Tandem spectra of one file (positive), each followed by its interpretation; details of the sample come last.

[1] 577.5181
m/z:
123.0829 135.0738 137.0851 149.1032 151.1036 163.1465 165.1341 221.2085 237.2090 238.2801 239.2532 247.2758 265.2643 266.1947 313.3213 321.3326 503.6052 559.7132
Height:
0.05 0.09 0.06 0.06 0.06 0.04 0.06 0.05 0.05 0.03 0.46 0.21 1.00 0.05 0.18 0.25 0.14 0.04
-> Composition C37H69O4+; not identified further. A better scan would help confirm this. tR 4226 s.

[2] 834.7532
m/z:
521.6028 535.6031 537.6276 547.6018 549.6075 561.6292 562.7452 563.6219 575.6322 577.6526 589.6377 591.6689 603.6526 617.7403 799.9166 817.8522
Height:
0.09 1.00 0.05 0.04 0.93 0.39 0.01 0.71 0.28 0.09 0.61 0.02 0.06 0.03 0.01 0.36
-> Composition C52H100NO6+; not identified further. A better scan would help confirm this. tR 4205 s.

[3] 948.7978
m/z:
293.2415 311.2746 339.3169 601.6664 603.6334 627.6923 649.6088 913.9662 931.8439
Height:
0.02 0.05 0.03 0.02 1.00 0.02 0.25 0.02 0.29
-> Ion formula probably C61H106NO6+. A better scan would help confirm this. (p = 0.82). tR 4211 s.
Fragment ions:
  649.6088 = C42H81O4+

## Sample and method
Species: Homo sapiens
MS platform: LTQ Orbitrap Velos
Sample metadata: time: 7 hours; treatment: icMERS-CoV infection; material: Calu-3 2B4 cells; method: lipidomics, positive mode
Dataset: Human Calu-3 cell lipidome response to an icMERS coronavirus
